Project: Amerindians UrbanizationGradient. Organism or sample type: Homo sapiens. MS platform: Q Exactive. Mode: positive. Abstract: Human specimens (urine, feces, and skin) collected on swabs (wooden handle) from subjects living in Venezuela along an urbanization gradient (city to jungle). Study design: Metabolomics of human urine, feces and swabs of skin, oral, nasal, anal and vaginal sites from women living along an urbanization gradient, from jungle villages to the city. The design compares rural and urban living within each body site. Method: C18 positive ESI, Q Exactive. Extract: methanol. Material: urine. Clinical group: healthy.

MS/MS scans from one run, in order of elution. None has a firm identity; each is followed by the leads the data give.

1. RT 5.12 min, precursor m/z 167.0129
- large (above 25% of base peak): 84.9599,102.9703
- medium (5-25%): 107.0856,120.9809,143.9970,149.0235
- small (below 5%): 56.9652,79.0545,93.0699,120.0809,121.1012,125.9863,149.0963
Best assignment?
Reads as inorganic or metal-containing ion.

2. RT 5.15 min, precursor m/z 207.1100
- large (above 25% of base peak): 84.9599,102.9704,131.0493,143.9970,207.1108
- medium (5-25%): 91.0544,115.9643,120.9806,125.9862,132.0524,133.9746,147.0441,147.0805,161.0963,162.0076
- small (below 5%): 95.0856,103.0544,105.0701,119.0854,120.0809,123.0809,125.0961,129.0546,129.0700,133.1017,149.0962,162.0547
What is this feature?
Best ion formula, uncertain: C9H16N2NaO2+. Another ion of the same compound would help confirm this. Much of the strong signal is not assigned to this ion.

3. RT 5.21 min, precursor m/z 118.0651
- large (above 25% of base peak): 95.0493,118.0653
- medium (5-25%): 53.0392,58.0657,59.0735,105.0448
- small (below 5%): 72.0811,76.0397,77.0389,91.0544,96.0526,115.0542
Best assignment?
The ion is C8H8N+.

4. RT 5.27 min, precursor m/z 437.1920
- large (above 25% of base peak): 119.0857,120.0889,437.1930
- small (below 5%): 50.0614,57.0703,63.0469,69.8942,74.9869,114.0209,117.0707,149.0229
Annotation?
Best ion formula, uncertain: C24H30NaO6+. A better scan would help confirm this.
Ranked candidates for C24H30O6 [M+Na]+: CCc1ccc(C2OC3COC(c4ccc(CC)cc4)OC3C(C(O)CO)O2)cc1: 0.10; not listed: 0.90
Annotated peaks: m/z 57.0703 C4H9+; m/z 117.0707 C9H9+; m/z 119.0857 C9H11+; m/z 149.0229 C8H5O3+; m/z 437.1930 precursor

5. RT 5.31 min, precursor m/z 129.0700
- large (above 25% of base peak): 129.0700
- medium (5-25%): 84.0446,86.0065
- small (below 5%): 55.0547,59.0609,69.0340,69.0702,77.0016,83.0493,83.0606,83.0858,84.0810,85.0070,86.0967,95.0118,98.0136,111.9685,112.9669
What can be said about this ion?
Best ion formula, uncertain: C10H9+.

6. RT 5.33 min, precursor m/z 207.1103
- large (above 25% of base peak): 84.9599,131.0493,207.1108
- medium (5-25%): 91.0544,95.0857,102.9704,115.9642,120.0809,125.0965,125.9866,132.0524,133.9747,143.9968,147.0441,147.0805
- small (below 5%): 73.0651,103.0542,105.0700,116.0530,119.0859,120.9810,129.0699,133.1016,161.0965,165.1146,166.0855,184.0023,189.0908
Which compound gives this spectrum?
Best ion formula, uncertain: C9H16N2NaO2+. Another ion of the same compound would help confirm this. Much of the strong signal is not assigned to this ion.

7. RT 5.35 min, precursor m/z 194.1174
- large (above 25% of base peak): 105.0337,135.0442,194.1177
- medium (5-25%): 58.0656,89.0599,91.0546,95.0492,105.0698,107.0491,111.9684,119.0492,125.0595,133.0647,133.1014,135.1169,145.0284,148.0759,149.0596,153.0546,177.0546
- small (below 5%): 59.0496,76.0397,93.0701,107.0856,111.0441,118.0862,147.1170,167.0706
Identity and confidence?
Best ion formula, uncertain: C11H16NO2+.
Annotated peaks: m/z 58.0656 C3H8N+; m/z 76.0397 C2H6NO2+; m/z 91.0546 C7H7+; m/z 93.0701 C7H9+; m/z 95.0492 C6H7O+ (C5H9NO lost); m/z 105.0337 C7H5O+ (C4H11NO lost); m/z 105.0698 C8H9+ (C3H7NO2 lost); m/z 107.0491 C7H7O+ (C4H9NO lost); m/z 107.0856 C8H11+ (C3H5NO2 lost); m/z 111.0441 C6H7O2+ (C5H9N lost); m/z 118.0862 C5H12NO2+ (C6H4 lost); m/z 119.0492 C8H7O+ (C3H9NO lost); m/z 125.0595 C7H9O2+ (C4H7N lost); m/z 133.0647 C9H9O+ (C2H7NO lost); m/z 133.1014 C10H13+ (CH3NO2 lost); m/z 135.0442 C8H7O2+ (C3H9N lost); m/z 135.1169 C10H15+ (CHNO2 lost); m/z 148.0759 C9H10NO+ (C2H6O lost); m/z 149.0596 C9H9O2+ (C2H7N lost); m/z 194.1177 precursor

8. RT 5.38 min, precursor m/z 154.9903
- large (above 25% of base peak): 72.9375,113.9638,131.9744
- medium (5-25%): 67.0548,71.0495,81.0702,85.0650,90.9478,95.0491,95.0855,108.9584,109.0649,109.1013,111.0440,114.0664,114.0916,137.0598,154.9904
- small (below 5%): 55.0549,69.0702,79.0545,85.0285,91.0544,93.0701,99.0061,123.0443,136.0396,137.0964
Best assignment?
Reads as inorganic or metal-containing ion.

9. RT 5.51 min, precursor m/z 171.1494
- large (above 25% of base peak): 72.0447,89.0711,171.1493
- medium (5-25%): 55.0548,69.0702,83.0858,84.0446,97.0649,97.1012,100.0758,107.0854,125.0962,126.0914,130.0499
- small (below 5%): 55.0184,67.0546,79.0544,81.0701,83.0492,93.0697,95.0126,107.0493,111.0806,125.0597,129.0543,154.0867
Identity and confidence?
Tentatively 3-Cyclohexyl-1,1-dimethylurea, CN(C)C(=O)NC1CCCCC1 or a related isomer (C9H18N2O, [M+H]+).
Ranked candidates for C9H18N2O [M+H]+: 3-Cyclohexyl-1,1-dimethylurea, CN(C)C(=O)NC1CCCCC1: 0.45; not listed: 0.55
Annotated peaks: m/z 55.0548 C4H7+; m/z 69.0702 C5H9+; m/z 72.0447 C3H6NO+ (C6H13N lost); m/z 79.0544 C6H7+ (C3H12N2O lost); m/z 81.0701 C6H9+ (C3H10N2O lost); m/z 83.0858 C6H11+ (C3H8N2O lost); m/z 84.0446 C4H6NO+ (C5H13N lost); m/z 89.0711 C3H9N2O+ (C6H10 lost); m/z 93.0697 C7H9+ (C2H10N2O lost); m/z 97.0649 C6H9O+ (C3H10N2 lost); m/z 97.1012 C7H13+ (C2H6N2O lost); m/z 100.0758 C5H10NO+ (C4H9N lost); m/z 107.0854 C8H11+ (CH8N2O lost); m/z 125.0962 C8H13O+ (CH6N2 lost); m/z 126.0914 C7H12NO+ (C2H7N lost); m/z 171.1493 precursor

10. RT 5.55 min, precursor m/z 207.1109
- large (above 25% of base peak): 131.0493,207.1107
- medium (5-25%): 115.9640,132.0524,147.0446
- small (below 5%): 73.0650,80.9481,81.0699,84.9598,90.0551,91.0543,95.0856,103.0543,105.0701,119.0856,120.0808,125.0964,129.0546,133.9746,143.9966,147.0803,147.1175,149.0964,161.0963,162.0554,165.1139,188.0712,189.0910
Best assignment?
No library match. No confident formula. By mass alone: 120.0808 C8H10N+, 119.0856 C9H11+, 103.0543 C8H7+, 95.0856 C7H11+, 91.0543 C7H7+, 73.0650 C4H9O+.

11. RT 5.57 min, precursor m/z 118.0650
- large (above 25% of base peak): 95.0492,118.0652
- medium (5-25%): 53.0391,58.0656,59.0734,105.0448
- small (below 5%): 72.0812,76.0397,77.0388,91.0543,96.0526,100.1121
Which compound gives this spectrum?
The ion is C8H8N+.

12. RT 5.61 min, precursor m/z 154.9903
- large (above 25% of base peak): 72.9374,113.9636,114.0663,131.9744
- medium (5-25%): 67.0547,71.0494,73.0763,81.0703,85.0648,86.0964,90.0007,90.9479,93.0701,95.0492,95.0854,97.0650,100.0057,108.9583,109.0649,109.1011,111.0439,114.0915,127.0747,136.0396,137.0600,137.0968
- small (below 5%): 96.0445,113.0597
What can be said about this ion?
Likely iron adduct ion: FeC4H7N2O+.

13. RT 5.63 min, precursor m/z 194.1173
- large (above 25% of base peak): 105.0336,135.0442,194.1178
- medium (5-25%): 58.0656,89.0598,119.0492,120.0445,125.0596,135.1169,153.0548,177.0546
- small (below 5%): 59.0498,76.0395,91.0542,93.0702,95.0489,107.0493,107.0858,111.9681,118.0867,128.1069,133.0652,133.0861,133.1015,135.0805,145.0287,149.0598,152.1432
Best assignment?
C11H16NO2+; most likely C11H15NO2 as [M+H]+. No structure assigned.
Ranked candidates for C11H15NO2 [M+H]+: Butyl 4-aminobenzoate, CCCCOC(=O)c1ccc(N)cc1: 0.17; N-(3-hydroxypropyl)-3-methylbenzamide, Cc1cccc(C(=O)NCCCO)c1: 0.03; not listed: 0.80
Annotated peaks: m/z 58.0656 C3H8N+; m/z 91.0542 C7H7+; m/z 93.0702 C7H9+; m/z 105.0336 C7H5O+ (C4H11NO lost); m/z 107.0493 C7H7O+ (C4H9NO lost); m/z 119.0492 C8H7O+ (C3H9NO lost); m/z 120.0445 C7H6NO+ (C4H10O lost); m/z 125.0596 C7H9O2+ (C4H7N lost); m/z 128.1069 C7H14NO+ (C4H2O lost); m/z 133.0652 C9H9O+ (C2H7NO lost); m/z 133.1015 C10H13+ (CH3NO2 lost); m/z 135.0442 C8H7O2+ (C3H9N lost); m/z 135.1169 C10H15+ (CHNO2 lost); m/z 149.0598 C9H9O2+ (C2H7N lost); m/z 194.1178 precursor

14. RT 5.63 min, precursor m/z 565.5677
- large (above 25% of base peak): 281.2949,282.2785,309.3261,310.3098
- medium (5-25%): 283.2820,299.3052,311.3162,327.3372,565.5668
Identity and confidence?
Likely N-[2-(hexadecanoylamino)ethyl]octadecanamide, CCCCCCCCCCCCCCCCCC(=O)NCCNC(=O)CCCCCCCCCCCCCCC or a close isomer (C36H72N2O2, [M+H]+).
Ranked candidates for C36H72N2O2 [M+H]+: N-[2-(hexadecanoylamino)ethyl]octadecanamide, CCCCCCCCCCCCCCCCCC(=O)NCCNC(=O)CCCCCCCCCCCCCCC: 0.73; not listed: 0.27
Annotated peaks: m/z 281.2949 C18H37N2+; m/z 282.2785 C18H36NO+; m/z 299.3052 C18H39N2O+; m/z 309.3261 C20H41N2+; m/z 310.3098 C20H40NO+; m/z 327.3372 C20H43N2O+; m/z 565.5668 precursor

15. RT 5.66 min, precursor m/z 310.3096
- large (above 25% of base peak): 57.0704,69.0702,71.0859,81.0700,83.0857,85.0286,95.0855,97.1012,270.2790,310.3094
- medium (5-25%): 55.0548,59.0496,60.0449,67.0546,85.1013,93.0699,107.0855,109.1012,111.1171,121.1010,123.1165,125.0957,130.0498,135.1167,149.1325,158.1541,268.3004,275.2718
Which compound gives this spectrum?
Best ion formula, uncertain: C20H40NO+. A better scan would help confirm this.
Annotated peaks: m/z 55.0548 C4H7+; m/z 57.0704 C4H9+; m/z 59.0496 C3H7O+; m/z 60.0449 C2H6NO+; m/z 67.0546 C5H7+; m/z 69.0702 C5H9+; m/z 71.0859 C5H11+; m/z 81.0700 C6H9+; m/z 83.0857 C6H11+; m/z 85.1013 C6H13+; m/z 93.0699 C7H9+; m/z 95.0855 C7H11+; m/z 97.1012 C7H13+; m/z 107.0855 C8H11+; m/z 109.1012 C8H13+; m/z 111.1171 C8H15+; m/z 121.1010 C9H13+; m/z 123.1165 C9H15+; m/z 125.0957 C8H13O+; m/z 135.1167 C10H15+; m/z 149.1325 C11H17+; m/z 158.1541 C9H20NO+; m/z 268.3004 C18H38N+ (C2H2O lost); m/z 270.2790 C17H36NO+ (C3H4 lost); m/z 310.3094 precursor

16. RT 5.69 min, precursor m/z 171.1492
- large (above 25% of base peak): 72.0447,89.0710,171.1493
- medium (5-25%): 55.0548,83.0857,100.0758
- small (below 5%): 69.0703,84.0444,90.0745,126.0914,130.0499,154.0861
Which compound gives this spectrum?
Tentatively 3-Cyclohexyl-1,1-dimethylurea, CN(C)C(=O)NC1CCCCC1 or a related isomer (C9H18N2O, [M+H]+).
Ranked candidates for C9H18N2O [M+H]+: 3-Cyclohexyl-1,1-dimethylurea, CN(C)C(=O)NC1CCCCC1: 0.46; not listed: 0.54
Annotated peaks: m/z 55.0548 C4H7+; m/z 72.0447 C3H6NO+ (C6H13N lost); m/z 83.0857 C6H11+ (C3H8N2O lost); m/z 84.0444 C4H6NO+ (C5H13N lost); m/z 89.0710 C3H9N2O+ (C6H10 lost); m/z 100.0758 C5H10NO+ (C4H9N lost); m/z 171.1493 precursor

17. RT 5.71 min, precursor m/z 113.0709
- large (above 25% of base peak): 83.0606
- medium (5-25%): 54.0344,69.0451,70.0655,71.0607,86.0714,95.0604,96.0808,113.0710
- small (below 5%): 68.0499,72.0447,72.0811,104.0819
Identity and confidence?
C5H9N2O+; most likely C5H8N2O as [M+H]+. No structure assigned.
Annotated peaks: m/z 54.0344 C3H4N+ (C2H5NO lost); m/z 69.0451 C3H5N2+ (C2H4O lost); m/z 70.0655 C4H8N+ (HNCO lost); m/z 71.0607 C3H7N2+ (C2H2O lost); m/z 83.0606 C4H7N2+ (CH2O lost); m/z 95.0604 C5H7N2+ (H2O lost); m/z 113.0710 precursor

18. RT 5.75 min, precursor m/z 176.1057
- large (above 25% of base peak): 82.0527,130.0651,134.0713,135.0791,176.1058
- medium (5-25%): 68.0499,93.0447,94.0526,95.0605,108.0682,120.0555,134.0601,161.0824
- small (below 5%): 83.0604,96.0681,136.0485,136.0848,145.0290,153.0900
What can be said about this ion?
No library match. No confident formula. Mass differences fit C2H6O to 130.0651. By mass alone: 130.0651 C9H8N+, 120.0555 C6H6N3+, 68.0499 C4H6N+. Possible markers: 130.0651 (indole methylene).

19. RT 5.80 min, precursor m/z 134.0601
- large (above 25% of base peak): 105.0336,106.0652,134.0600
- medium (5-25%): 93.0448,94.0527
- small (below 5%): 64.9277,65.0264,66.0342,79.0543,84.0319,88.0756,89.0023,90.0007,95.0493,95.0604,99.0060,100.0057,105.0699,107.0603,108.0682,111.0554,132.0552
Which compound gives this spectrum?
C8H8NO+; most likely C8H7NO as [M+H]+. No structure assigned.
Ranked candidates for C8H7NO [M+H]+: 2-Oxindole, O=C1Cc2ccccc2N1: 0.30; Isoindolin-1-one, OC1=NCc2ccccc21: 0.10; 3-hydroxyindole, Oc1c[nH]c2ccccc12: 0.09; not listed: 0.51
Annotated peaks: m/z 79.0543 C6H7+ (C2HNO lost); m/z 105.0336 C7H5O+ (CH3N lost); m/z 106.0652 C7H8N+ (CO lost); m/z 134.0600 precursor
